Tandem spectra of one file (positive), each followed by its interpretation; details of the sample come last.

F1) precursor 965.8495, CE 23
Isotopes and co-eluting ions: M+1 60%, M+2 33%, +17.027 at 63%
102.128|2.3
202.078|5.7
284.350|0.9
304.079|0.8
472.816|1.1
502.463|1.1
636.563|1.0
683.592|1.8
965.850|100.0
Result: The ion is C61H114NaO6+. Another ion of the same compound would help confirm this. Elutes at 811 s.

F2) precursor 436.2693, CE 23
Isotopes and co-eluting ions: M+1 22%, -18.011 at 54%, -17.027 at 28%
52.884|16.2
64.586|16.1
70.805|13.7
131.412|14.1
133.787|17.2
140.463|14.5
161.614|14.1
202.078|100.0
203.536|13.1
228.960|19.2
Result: Best ion formula, uncertain: C24H38NO6+. This scan alone may not settle the call. Much of the strong signal is not assigned to this ion. Elutes at 811 s.

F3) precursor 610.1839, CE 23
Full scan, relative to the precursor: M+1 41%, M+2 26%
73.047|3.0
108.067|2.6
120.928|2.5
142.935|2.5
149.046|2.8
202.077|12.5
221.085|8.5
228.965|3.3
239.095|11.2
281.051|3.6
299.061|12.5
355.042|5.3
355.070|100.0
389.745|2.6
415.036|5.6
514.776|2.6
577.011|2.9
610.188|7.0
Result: Likely siloxane background ion. Estimated probability 0.95. Elutes at 811 s.

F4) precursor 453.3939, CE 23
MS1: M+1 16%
57.070|3.1 "C4H9+"
69.070|1.4 "C5H9+"
71.086|2.8 "C5H11+"
81.070|5.7 "C6H9+"
85.101|1.5 "C6H13+"
95.086|3.4 "C7H11+"
99.081|1.7 "C6H11O+"
99.986|1.1
109.101|1.4 "C8H13+"
127.112|4.1 "C8H15O+"
144.014|1.2
155.143|5.8 "C10H19O+"
183.174|3.4 "C12H23O+"
202.078|9.8
211.206|1.5 "C14H27O+"
228.962|2.6
245.158|1.2
251.057|1.2
407.296|1.4
453.394|100.0 "C28H53O4+ (precursor)"
Result: The ion is C28H53O4+. May be an in-source fragment. Estimated probability 0.94. Elutes at 811 s.

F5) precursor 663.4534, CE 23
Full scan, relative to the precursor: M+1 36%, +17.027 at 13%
202.078|7.3
228.959|2.0
380.352|8.3
381.356|9.6
495.266|21.4 "C30H40O4P+"
551.328|79.7 "C34H48O4P+"
607.390|100.0 "C38H56O4P+ loss of C4H8"
608.394|3.3
663.453|36.6 "C42H64O4P+ (precursor)"
Result: [M+H]+ of C42H63O4P, probably Tris(2,4-di-tert-butylphenyl)phosphate, CC(C)(C)c1ccc(OP(=O)(Oc2ccc(C(C)(C)C)cc2C(C)(C)C)Oc2ccc(C(C)(C)C)cc2C(C)(C)C)c(C(C)(C)C)c1. Class: Organic phosphoric acids and derivatives. Estimated probability 0.78. Elutes at 812 s.
Chance of each structure for C42H63O4P [M+H]+: Tris(2,4-di-tert-butylphenyl)phosphate, CC(C)(C)c1ccc(OP(=O)(Oc2ccc(C(C)(C)C)cc2C(C)(C)C)Oc2ccc(C(C)(C)C)cc2C(C)(C)C)c(C(C)(C)C)c1 78%; not listed 22%

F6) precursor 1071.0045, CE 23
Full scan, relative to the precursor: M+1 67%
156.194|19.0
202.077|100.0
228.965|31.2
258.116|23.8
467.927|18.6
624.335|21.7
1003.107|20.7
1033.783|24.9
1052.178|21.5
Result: Best ion formula, uncertain: C69H132NO6+. Much of the strong signal is not assigned to this ion. Elutes at 812 s.

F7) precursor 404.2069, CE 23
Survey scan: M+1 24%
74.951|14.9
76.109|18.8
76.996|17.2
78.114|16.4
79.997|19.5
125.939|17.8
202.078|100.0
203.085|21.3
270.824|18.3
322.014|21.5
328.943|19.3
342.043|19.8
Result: Best ion formula, uncertain: C22H30NO6+. This scan alone may not settle the call. Much of the strong signal is not assigned to this ion. Elutes at 813 s.

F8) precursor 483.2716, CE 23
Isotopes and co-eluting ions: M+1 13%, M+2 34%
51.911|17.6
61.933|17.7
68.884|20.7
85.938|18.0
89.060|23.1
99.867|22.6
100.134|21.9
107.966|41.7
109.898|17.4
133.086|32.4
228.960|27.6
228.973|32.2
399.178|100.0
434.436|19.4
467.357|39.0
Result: Not annotated. Elutes at 814 s.

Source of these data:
Organism: Homo sapiens
Instrument: Thermo Orbitrap Exploris 240
This injection: strain: HFF-hTERT fibroblasts; time: 24 hours post infection; material: cultured fibroblast cells; treatment: HCMV infection (TB40/E-GFP); chromatography: Reversed phase; Phenomenex Kinetex C18 (100 x 2.1mm,2.6um); sample source: Primary human fibroblast cells (HFF)
Study: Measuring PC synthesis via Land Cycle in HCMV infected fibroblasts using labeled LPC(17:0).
